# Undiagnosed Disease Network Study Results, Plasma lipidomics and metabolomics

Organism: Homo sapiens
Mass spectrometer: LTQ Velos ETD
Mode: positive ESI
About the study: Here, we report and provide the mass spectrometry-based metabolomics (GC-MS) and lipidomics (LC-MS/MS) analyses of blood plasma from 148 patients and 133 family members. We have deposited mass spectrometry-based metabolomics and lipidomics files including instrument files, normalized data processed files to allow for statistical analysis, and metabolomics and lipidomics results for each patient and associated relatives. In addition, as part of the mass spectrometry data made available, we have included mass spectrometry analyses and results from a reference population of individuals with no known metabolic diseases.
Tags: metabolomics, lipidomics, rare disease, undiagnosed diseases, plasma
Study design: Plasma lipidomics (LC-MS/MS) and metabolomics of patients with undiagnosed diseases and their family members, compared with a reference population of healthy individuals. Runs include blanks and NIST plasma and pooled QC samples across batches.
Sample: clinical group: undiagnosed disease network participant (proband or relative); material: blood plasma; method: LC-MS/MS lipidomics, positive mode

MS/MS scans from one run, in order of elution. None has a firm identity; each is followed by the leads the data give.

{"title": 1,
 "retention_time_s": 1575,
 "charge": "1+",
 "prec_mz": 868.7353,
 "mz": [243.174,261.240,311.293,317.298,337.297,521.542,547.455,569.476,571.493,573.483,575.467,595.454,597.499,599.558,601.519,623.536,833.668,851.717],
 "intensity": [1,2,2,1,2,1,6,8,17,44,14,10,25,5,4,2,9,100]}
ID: Ion formula C55H98NO6+; adduct and structure open.

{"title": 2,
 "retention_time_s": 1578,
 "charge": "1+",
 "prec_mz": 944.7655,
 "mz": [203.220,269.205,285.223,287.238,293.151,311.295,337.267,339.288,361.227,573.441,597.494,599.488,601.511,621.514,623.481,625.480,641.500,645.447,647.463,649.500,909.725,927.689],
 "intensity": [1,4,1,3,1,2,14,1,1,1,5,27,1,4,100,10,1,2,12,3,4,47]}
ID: Best ion formula, uncertain: C61H102NO6+. Much of the strong signal is not assigned to this ion.

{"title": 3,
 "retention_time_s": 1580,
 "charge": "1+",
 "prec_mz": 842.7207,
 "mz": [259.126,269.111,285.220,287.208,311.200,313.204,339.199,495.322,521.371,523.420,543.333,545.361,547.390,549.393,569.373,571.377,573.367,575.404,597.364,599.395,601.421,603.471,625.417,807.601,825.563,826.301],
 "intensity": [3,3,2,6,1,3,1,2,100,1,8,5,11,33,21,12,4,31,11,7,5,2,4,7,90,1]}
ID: Best ion formula, uncertain: C53H96NO6+. A better scan would help confirm this. Much of the strong signal is not assigned to this ion.

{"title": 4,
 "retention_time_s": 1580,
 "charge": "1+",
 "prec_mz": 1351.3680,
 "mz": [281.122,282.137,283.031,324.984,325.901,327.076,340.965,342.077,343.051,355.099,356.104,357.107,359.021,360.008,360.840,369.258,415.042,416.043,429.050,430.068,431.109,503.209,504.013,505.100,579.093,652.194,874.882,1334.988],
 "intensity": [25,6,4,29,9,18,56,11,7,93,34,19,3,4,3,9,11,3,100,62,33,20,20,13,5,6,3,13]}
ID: Likely siloxane background ion. A better scan would help confirm this.

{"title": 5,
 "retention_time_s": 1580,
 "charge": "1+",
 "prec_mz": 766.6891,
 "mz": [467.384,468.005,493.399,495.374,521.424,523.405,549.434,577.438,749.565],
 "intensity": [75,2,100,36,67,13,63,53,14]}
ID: Ion formula C47H92NO6+; adduct and structure open. A better scan would help confirm this. Much of the strong signal is not assigned to this ion.

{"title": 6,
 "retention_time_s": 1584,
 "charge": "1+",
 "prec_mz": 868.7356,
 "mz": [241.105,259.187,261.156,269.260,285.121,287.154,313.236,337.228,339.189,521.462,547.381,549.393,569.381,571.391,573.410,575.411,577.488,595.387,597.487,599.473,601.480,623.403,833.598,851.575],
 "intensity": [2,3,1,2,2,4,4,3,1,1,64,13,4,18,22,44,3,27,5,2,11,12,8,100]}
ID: Best ion formula, uncertain: C55H98NO6+. Much of the strong signal is not assigned to this ion.

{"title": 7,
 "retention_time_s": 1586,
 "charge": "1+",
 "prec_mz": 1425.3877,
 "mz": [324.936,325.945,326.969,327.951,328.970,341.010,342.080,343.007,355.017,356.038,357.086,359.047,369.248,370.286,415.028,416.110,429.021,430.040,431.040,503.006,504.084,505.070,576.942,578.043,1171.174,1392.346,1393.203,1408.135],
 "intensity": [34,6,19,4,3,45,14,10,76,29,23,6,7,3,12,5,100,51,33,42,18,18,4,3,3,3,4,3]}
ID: Likely siloxane background ion. A better scan would help confirm this.

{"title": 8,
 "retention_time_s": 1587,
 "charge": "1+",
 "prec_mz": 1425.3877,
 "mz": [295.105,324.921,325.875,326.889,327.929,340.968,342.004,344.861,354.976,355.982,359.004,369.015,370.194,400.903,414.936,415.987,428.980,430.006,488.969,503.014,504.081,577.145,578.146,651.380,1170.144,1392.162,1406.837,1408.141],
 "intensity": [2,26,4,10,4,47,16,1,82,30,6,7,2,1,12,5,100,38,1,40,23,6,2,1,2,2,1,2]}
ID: Likely siloxane background ion. A better scan would help confirm this.

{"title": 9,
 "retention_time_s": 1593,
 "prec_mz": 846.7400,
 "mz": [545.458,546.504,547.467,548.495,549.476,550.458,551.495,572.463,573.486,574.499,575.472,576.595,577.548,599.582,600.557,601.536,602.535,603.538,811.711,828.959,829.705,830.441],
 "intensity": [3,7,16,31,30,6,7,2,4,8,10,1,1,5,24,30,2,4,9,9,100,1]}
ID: Best ion formula, uncertain: C53H98NO6+. What was isolated is the M+2 isotope of that ion.

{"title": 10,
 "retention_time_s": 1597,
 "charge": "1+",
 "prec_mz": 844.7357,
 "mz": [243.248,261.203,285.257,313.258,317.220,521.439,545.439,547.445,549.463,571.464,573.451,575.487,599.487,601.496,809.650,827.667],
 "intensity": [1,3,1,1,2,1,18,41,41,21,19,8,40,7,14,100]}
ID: Ion formula C53H98NO6+; adduct and structure open. A better scan would help confirm this. Much of the strong signal is not assigned to this ion.

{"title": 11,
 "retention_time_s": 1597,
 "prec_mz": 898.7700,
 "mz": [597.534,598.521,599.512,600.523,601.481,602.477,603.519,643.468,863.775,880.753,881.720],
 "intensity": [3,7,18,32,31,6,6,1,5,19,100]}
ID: Best ion formula, uncertain: C57H102NO6+. What was isolated is the M+2 isotope of that ion.

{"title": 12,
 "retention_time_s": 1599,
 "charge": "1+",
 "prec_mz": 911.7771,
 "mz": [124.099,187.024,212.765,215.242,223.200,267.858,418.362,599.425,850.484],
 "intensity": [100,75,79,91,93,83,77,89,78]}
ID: Best ion formula, uncertain: C57H103N2O6+. This ion alone may not settle the call.

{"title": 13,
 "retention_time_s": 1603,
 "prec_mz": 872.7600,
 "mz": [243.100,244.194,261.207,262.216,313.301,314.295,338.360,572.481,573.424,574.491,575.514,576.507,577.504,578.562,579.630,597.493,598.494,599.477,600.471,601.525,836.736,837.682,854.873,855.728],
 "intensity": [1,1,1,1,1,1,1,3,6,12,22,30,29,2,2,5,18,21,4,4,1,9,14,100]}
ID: Best ion formula, uncertain: C55H100NO6+. What was isolated is the M+2 isotope of that ion.

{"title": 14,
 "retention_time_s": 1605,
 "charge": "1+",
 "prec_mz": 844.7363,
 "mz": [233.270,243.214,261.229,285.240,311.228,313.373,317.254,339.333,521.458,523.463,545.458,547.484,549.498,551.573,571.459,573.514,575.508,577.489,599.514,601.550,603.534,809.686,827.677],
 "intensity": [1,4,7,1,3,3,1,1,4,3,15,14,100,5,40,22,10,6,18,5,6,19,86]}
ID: Ion formula C53H98NO6+; adduct and structure open.

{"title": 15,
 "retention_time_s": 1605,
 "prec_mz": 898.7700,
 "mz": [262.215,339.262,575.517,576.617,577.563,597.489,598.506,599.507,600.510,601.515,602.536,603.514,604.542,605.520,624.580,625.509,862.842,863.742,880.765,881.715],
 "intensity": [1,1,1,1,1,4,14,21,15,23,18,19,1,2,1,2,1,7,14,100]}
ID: Ion formula C57H102NO6+; adduct and structure open. What was isolated is the M+2 isotope of that ion.
